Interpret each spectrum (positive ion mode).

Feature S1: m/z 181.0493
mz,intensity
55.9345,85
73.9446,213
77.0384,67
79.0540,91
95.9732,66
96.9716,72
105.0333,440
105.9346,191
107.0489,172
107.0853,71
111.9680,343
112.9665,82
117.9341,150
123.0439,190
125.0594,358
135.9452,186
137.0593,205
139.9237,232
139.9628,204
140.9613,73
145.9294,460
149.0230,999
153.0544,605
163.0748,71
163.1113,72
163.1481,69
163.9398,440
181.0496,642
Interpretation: Likely formula C9H8O4 ([M+H]+, ion C9H9O4+). Confidence 0.81. Elutes at 145 s.
Peak assignments: 181.0496 C9H9O4+ precursor; 153.0544 C8H9O3+; 149.0230 C8H5O3+; 137.0593 C8H9O2+; 125.0594 C7H9O2+; 123.0439 C7H7O2+; 107.0489 C7H7O+; 105.0333 C7H5O+; 79.0540 C6H7+; 77.0384 C6H5+

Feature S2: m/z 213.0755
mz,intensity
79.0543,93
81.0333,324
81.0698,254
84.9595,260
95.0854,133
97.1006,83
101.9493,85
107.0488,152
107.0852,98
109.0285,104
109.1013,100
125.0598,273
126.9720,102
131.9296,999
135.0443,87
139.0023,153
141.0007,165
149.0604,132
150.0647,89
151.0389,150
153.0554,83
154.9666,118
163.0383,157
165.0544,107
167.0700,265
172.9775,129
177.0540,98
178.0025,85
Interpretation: Composition C10H13O5+; not identified further. Confidence 0.96. Elutes at 145 s.
Peak assignments: 177.0540 C10H9O3+; 167.0700 C9H11O3+; 165.0544 C9H9O3+; 163.0383 C9H7O3+; 153.0554 C8H9O3+; 151.0389 C8H7O3+; 149.0604 C9H9O2+; 135.0443 C8H7O2+; 125.0598 C7H9O2+; 109.0285 C6H5O2+; 107.0852 C8H11+; 107.0488 C7H7O+; 97.1006 C7H13+; 95.0854 C7H11+; 81.0698 C6H9+; 81.0333 C5H5O+; 79.0543 C6H7+

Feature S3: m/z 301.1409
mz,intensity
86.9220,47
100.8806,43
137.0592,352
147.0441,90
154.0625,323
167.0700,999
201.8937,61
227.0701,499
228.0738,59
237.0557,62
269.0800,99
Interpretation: Best ion formula, uncertain: C16H22NaO4+. Confidence 0.68. Elutes at 147 s.
Peak assignments: 167.0700 C9H11O3+; 154.0625 C8H10O3+•; 147.0441 C9H7O2+; 137.0592 C8H9O2+

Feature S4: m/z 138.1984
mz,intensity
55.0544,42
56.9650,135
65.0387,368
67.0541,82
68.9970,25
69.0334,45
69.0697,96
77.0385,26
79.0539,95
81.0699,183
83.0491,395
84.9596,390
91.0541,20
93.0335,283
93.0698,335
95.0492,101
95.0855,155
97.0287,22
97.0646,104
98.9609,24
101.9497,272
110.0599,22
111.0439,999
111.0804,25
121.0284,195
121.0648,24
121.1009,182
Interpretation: No formula scored well. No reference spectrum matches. Elutes at 148 s.

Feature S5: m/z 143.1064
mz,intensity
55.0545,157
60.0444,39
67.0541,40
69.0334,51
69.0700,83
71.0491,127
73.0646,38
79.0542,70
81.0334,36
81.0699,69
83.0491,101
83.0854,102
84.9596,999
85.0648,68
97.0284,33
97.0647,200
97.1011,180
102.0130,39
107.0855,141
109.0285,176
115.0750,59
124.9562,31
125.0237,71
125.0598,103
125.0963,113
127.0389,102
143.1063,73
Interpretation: Likely formula C8H14O2 ([M+H]+, ion C8H15O2+). Much of the strong signal is not assigned to this ion. Elutes at 148 s.

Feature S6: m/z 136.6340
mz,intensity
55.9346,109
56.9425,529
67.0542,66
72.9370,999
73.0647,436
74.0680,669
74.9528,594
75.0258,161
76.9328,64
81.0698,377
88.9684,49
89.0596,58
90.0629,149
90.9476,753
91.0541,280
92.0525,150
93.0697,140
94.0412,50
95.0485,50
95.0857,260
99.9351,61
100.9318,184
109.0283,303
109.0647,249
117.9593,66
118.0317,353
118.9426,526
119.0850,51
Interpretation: No formula scored well. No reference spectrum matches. Elutes at 148 s.

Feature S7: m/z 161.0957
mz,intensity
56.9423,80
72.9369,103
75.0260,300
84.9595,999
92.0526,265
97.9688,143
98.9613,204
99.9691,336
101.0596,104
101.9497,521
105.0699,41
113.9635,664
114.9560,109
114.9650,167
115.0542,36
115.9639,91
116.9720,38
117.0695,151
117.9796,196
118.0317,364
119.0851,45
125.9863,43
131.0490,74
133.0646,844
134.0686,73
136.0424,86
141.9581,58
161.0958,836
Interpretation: Best ion formula, uncertain: C11H13O+. May be an in-source fragment. Much of the strong signal is not assigned to this ion. Elutes at 148 s.

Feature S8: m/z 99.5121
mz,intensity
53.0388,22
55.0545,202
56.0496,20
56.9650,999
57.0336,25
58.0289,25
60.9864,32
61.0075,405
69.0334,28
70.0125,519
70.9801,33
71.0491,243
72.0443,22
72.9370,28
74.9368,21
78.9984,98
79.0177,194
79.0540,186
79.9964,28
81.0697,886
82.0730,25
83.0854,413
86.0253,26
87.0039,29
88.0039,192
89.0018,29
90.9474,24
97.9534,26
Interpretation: No formula scored well. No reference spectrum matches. Elutes at 148 s.

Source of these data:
The study covers: Aspergillaceae sp., Meruliaceae sp.
MS platform: Q Exactive Plus
Study design: Thirty wood species were naturally inoculated, wetted and held at high humidity to study microbial growth. Ethanol swab extracts of the microbial growth (SE) and methanol/water extracts of unwetted wood shavings (WS) were analysed by LC-MS/MS to relate wood chemistry to microbial growth.
Material: unwetted wood shavings
Extract: 50/50 methanol/water
Data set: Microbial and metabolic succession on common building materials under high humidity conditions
